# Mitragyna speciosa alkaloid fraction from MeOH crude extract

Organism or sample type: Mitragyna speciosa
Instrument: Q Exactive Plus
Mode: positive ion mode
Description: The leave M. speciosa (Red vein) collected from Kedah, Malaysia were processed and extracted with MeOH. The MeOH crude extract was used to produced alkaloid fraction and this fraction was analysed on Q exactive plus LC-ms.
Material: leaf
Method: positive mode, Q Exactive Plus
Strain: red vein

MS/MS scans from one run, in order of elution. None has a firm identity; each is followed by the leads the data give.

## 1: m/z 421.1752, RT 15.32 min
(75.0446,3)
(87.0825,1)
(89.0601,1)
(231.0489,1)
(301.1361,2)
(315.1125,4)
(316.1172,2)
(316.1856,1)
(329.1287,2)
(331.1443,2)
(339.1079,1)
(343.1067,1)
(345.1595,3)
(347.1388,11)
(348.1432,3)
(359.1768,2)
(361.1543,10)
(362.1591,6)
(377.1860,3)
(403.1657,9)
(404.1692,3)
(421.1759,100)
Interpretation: Best ion formula, uncertain: C24H25N2O5+.
Candidates for C24H24N2O5 [M+H]+, with the chance of each: CCC(=O)Nc1ccc(C#Cc2ccc(N3CCOCC3)cc2C(C)=O)cc1C(=O)O 30%; other 70%
Assigned peaks: 421.1759 C24H25N2O5+ precursor; 403.1657 C24H23N2O4+ (H2O lost); 377.1860 C23H25N2O3+ (CO2 lost); 361.1543 C22H21N2O3+ (C2H4O2 lost); 359.1768 C23H23N2O2+ (CH2O3 lost); 347.1388 C21H19N2O3+ (C3H6O2 lost); 345.1595 C22H21N2O2+ (C2H4O3 lost); 343.1067 C21H15N2O3+ (C3H10O2 lost); 331.1443 C21H19N2O2+ (C3H6O3 lost); 329.1287 C21H17N2O2+ (C3H8O3 lost); 315.1125 C20H15N2O2+; 75.0446 C3H7O2+

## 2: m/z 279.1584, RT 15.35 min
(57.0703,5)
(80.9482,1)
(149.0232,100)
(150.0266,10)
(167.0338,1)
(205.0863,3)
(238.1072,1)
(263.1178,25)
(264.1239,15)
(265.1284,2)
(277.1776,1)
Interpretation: Candidate ion formulas, none certain: C16H23O4+ 0.24. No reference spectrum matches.

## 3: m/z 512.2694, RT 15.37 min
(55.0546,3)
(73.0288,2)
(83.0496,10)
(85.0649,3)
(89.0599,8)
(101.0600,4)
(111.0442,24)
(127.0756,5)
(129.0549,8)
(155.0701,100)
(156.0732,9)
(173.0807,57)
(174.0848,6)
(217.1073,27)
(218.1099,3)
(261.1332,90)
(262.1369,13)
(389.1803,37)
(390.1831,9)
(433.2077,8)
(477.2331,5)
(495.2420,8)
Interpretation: Best ion formula, uncertain: C22H42NO12+.
Candidates for C22H38O12 [M+NH4]+, with the chance of each: O=C(CCCCC(=O)OCCOC(=O)CCCCC(=O)OCCOCCO)OCCOCCO (in silico) 15%; other 85%
Assigned peaks: 495.2420 C22H39O12+ (NH3 lost); 477.2331 C22H37O11+ (H2O + NH3 lost); 433.2077 C20H33O10+ (C2H9NO2 lost); 261.1332 C12H21O6+; 217.1073 C10H17O5+; 173.0807 C8H13O4+; 155.0701 C8H11O3+; 129.0549 C6H9O3+; 127.0756 C7H11O2+; 111.0442 C6H7O2+; 101.0600 C5H9O2+; 89.0599 C4H9O2+; 83.0496 C5H7O+
